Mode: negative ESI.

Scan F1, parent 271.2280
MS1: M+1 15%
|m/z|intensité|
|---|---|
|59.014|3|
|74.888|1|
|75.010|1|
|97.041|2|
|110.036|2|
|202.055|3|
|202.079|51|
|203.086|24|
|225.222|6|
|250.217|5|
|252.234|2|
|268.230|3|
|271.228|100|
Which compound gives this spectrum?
Tentative composition C16H31O3-. Observed at 1.1 min. CE 30.

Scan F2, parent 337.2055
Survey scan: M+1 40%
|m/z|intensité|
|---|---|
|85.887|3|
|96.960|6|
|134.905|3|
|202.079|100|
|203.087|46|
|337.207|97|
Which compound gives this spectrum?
Probably not a sample metabolite as such: calcium adduct ion, CaC18H33O3-. Estimated probability 0.63. Observed at 1.3 min. CE 30.

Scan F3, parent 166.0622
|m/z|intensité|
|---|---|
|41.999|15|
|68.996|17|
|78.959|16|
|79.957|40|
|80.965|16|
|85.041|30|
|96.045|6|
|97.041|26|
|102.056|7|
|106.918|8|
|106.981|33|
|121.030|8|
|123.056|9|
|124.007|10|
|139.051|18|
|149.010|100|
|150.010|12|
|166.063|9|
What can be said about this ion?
Composition C7H8N3O2-; not identified further. This scan alone may not settle the call. The spectrum may be mixed. Observed at 1.2 min. CE 30.

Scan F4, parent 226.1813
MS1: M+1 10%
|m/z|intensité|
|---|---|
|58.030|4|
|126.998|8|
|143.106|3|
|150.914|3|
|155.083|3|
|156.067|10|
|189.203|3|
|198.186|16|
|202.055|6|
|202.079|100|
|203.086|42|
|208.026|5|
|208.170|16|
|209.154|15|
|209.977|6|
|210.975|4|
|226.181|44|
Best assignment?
Tentative composition C13H24NO2-. Some main peaks are unassigned, so the spectrum may be mixed. Observed at 1.1 min. CE 30.

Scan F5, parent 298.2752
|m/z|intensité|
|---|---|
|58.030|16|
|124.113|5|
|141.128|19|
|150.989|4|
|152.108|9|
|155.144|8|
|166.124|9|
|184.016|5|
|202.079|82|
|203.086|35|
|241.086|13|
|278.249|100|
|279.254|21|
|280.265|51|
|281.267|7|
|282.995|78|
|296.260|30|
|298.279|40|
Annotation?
Composition C18H36NO2-; not identified further. The spectrum may be mixed. Observed at 1.1 min. CE 30.

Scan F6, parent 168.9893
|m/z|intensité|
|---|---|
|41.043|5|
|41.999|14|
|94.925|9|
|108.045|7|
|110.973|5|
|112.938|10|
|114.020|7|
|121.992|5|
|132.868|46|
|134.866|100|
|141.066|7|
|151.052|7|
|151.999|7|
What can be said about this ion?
No confident formula. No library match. The spectrum may be mixed. Observed at 1.3 min. CE 30.

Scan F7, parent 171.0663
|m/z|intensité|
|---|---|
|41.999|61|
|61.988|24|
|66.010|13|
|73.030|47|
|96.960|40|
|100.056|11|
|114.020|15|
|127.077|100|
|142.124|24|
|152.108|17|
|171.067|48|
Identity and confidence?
Tentative composition C8H11O4-. The call may need more than this one scan. The spectrum may be mixed. Observed at 1.2 min. CE 30.

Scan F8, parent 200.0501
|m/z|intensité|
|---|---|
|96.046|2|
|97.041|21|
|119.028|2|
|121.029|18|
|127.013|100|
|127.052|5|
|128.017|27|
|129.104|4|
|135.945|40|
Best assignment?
Fragments with one fitting formula: 127.052 C5H7N2O2-, 97.041 C4H5N2O-. No confident formula. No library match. The spectrum may be mixed. Observed at 1.3 min. CE 30.

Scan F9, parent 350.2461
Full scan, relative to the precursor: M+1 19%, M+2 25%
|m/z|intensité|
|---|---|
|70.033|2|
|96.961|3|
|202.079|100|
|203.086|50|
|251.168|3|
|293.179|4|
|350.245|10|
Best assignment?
Tentative composition C18H37ClNO3-. This ion alone may not settle the call. Some main peaks are unassigned, so the spectrum may be mixed. Observed at 1.2 min. CE 30.

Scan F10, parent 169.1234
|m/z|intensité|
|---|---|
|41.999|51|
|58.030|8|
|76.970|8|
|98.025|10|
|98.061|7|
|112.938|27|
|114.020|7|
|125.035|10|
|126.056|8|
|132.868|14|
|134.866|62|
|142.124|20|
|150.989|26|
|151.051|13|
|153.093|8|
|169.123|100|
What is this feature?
Tentative composition C10H17O2-. Some main peaks are unassigned, so the spectrum may be mixed. The spectrum may be mixed. Observed at 1.2 min. CE 30.

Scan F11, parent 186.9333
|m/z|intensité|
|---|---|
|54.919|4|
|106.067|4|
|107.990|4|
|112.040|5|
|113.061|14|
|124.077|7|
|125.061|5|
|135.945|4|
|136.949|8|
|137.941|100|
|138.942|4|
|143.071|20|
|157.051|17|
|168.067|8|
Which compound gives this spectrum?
No confident formula. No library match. The spectrum may be mixed. Observed at 1.3 min. CE 30.

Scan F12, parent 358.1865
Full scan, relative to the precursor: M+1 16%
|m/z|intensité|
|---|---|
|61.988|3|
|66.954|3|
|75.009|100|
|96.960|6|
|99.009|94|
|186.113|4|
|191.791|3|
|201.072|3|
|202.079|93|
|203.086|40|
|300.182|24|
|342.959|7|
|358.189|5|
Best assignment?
Fragments with one fitting formula: 99.009 C4H3O3-, 75.009 C2H3O3-. Tentative formulas, best first: C17H28NO7- (score 0.49, explains 48%). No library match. Observed at 1.2 min. CE 30.

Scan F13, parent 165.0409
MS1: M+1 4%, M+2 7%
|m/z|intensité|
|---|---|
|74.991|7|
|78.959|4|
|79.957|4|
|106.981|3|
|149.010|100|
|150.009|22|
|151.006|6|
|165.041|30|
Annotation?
Tentative formulas, best first: C6H13OS2- (score 0.45, explains 37%). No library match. Observed at 1.1 min. CE 30.

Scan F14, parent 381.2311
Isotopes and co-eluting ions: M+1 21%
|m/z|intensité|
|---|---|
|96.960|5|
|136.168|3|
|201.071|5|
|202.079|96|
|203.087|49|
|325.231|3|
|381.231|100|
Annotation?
Tentative formulas, best first: C18H37O6S- (score 0.41, explains 86%). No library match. Observed at 1.3 min. CE 30.

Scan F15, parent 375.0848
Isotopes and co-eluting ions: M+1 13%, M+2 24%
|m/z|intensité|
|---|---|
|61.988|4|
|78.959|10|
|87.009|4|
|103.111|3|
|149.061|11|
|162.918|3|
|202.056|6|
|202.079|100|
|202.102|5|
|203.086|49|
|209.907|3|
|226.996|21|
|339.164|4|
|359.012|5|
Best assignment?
Tentative formulas, best first: C18H19N2O3S2- (score 0.21, explains 62%); C16H20ClO8- (score 0.19, explains 70%). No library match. Observed at 1.3 min. CE 30.

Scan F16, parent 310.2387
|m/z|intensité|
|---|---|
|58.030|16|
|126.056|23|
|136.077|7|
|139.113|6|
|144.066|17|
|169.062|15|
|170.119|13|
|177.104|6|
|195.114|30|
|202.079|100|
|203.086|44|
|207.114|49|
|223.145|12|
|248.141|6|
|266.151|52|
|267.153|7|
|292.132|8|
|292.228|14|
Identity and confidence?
Tentative composition C18H32NO3-. Some main peaks are unassigned, so the spectrum may be mixed. The spectrum may be mixed. Observed at 1.2 min. CE 30.

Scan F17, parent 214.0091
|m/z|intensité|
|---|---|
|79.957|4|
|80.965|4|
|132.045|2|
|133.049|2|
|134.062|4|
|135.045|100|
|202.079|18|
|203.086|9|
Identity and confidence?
Tentative composition C8H6NO4S-. The selected precursor is its M+2 isotope peak. The spectrum may be mixed. Observed at 1.2 min. CE 30.

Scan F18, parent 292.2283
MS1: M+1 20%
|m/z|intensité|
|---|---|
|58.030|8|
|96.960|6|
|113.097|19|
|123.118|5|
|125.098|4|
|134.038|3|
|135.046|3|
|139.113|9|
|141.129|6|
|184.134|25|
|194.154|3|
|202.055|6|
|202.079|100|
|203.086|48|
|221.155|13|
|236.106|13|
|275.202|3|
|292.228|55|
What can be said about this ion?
Fragments with one fitting formula: 113.097 C7H13O-, 58.030 C2H4NO-. No confident formula. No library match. Observed at 1.1 min. CE 30.

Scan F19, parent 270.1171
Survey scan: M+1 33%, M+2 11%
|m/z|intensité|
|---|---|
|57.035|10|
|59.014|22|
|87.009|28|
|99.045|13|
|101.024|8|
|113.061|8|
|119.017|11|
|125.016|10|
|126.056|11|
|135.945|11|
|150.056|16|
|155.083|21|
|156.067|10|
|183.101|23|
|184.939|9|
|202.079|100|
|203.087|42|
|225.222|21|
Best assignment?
Fragments with one fitting formula: 156.067 C7H10NO3-, 126.056 C6H8NO2-, 113.061 C6H9O2-, 101.024 C4H5O3-, 99.045 C5H7O2-, 87.009 C3H3O3-, 59.014 C2H3O2-, 57.035 C3H5O-. No confident formula. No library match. Observed at 1.2 min. CE 30.

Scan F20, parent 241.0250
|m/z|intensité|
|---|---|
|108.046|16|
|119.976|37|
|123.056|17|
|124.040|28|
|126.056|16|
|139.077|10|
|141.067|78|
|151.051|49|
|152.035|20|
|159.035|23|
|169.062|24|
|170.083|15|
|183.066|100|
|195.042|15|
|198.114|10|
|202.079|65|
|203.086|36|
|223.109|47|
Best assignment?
No confident formula. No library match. The spectrum may be mixed. Observed at 1.1 min. CE 30.

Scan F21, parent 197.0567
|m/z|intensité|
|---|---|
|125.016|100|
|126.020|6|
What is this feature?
Tentative composition C8H9N2O4-. This ion alone may not settle the call. Some main peaks are unassigned, so the spectrum may be mixed. The spectrum may be mixed. Observed at 1.3 min. CE 30.

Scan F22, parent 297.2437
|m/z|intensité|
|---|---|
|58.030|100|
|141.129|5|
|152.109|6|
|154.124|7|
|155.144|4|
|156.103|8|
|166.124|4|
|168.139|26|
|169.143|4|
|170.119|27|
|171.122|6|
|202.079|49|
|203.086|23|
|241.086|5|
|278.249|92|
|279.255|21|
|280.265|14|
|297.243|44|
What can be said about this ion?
Tentative composition C18H33O3-. Some main peaks are unassigned, so the spectrum may be mixed. The spectrum may be mixed. Observed at 1.1 min. CE 30.

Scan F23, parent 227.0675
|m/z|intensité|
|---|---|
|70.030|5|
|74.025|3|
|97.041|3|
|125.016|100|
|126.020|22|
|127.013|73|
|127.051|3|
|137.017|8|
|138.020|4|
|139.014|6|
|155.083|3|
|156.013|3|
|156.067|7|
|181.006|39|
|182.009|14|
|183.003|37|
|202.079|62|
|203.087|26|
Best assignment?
Fragments with one fitting formula: 156.067 C7H10NO3-, 70.030 C3H4NO-. No confident formula. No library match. The spectrum may be mixed. Observed at 1.3 min. CE 30.

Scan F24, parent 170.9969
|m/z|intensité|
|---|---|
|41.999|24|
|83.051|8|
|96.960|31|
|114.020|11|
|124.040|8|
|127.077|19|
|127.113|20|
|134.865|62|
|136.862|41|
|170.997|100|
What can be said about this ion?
Tentative composition C3H7O6S-. The call may need more than this one scan. The spectrum may be mixed. Observed at 1.3 min. CE 30.

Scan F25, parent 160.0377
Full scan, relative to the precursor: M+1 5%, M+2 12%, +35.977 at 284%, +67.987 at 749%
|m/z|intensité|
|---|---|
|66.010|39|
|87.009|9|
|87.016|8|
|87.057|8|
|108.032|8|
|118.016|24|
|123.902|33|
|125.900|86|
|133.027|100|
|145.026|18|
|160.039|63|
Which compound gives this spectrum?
Neutral losses: HCN to 133.027. Fragments with one fitting formula: 87.009 C3H3O3-. No confident formula. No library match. Observed at 1.3 min. CE 30.

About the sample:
Mass spectrometer: Thermo Orbitrap Exploris 120
Study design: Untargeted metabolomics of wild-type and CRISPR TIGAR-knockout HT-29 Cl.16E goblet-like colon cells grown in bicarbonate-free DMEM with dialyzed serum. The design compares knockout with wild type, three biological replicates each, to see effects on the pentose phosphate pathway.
Run type: pooled QC
Sample metadata: material: Tumor cells; chromatography: HILIC; ACQUITY UPLC BEH Amide (150 x 2.1 mm, 1.7 μm)
Title: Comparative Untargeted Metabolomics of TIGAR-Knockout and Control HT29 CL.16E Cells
